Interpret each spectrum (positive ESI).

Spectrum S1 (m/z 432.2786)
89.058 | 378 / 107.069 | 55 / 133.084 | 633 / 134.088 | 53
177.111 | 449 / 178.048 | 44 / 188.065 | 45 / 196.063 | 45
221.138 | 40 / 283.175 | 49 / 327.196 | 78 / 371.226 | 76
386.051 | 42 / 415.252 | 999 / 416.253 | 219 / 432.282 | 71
Likely Nonaethylene glycol, OCCOCCOCCOCCOCCOCCOCCOCCOCCO (C18H38O10, [M+NH4]+). Class: Organooxygen compounds. It comes off at 39 s.
Annotated peaks: 89.058 = C4H9O2+ (*CCOCCO); 107.069 = C4H11O3+ (*OCCOCCO); 133.084 = C6H13O3+ (*CCOCCOCCO); 177.111 = C8H17O4+ (*CCOCCOCCOCCO); 178.048 = C9H8NO3+; 283.175 = C12H27O7+ (*OCCOCCOCCOCCOCCOCCO); 371.226 = C16H35O9+ (*OCCOCCOCCOCCOCCOCCOCCOCCO); 415.252 = C18H39O10+; 432.282 = C18H42NO10+ precursor
Chance of each structure for C18H38O10 [M+NH4]+: 85% Nonaethylene glycol, OCCOCCOCCOCCOCCOCCOCCOCCOCCO; 15% none of these

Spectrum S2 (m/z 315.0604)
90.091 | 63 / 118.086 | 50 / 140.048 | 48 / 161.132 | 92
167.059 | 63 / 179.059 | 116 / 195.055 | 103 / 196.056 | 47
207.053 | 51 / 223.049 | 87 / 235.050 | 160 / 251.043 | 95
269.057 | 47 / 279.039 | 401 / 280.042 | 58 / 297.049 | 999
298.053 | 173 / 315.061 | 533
Mass differences fit H2O to 297.049, 2 H2O to 279.039. Small ions: 90.091 C4H12NO+. It comes off at 40 s.

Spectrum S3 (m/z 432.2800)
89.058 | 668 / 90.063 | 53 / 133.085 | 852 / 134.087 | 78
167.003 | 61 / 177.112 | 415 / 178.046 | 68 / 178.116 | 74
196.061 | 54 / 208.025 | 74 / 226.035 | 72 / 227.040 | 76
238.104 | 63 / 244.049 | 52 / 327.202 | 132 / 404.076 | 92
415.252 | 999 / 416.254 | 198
Ion formula probably C18H42NO10+. A better scan would help confirm this. It comes off at 41 s.
Annotated peaks: 89.058 = C4H9O2+; 133.085 = C6H13O3+; 227.040 = C6H11O9+; 327.202 = C17H29NO5+•; 415.252 = C18H39O10+

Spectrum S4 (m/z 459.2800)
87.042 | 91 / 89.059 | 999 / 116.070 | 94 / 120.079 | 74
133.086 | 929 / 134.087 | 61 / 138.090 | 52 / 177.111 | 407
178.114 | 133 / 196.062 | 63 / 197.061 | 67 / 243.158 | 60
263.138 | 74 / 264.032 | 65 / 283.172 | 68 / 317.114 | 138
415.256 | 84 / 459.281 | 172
[M+H]+ of C20H42O11; best candidate, uncertain: decaethylene glycol, OCCOCCOCCOCCOCCOCCOCCOCCOCCOCCO. Class: Organooxygen compounds. It comes off at 41 s.
Annotated peaks: 87.042 = C4H7O2+; 89.059 = C4H9O2+; 133.086 = C6H13O3+; 177.111 = C8H17O4+; 243.158 = C13H23O4+; 283.172 = C12H27O7+; 459.281 = C20H43O11+ precursor
Chance of each structure for C20H42O11 [M+H]+: 66% decaethylene glycol, OCCOCCOCCOCCOCCOCCOCCOCCOCCOCCO; 34% none of these

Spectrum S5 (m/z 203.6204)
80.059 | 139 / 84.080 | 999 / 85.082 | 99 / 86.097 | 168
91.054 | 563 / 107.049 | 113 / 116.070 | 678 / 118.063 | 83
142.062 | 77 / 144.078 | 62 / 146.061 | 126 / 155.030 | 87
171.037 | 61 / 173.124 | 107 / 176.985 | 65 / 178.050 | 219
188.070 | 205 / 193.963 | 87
No confident match or formula. It comes off at 42 s.

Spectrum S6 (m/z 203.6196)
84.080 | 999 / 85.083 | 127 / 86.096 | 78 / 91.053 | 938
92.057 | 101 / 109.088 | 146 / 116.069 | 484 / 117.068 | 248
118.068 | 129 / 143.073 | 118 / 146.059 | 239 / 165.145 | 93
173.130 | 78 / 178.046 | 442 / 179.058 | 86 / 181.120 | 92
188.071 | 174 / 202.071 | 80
Unknown. It comes off at 45 s.

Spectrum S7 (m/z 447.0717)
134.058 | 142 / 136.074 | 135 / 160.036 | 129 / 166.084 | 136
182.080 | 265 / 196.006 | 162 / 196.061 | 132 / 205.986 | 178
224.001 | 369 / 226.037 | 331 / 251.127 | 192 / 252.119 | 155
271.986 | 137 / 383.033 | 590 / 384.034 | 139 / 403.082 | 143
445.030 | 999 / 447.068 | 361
Mass differences fit CO2 to 403.082. It comes off at 53 s.

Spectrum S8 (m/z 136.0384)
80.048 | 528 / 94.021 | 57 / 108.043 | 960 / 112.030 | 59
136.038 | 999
C7H6NO2+; most likely C7H5NO2 as [M+H]+. No structure assigned. It comes off at 54 s.
Annotated peaks: 80.048 = C5H6N+; 108.043 = C6H6NO+; 136.038 = C7H6NO2+ precursor

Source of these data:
Organism: Homo sapiens
Acquired on: maXis
Sample: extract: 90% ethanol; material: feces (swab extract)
Project: AMG 500 09202016
Tags: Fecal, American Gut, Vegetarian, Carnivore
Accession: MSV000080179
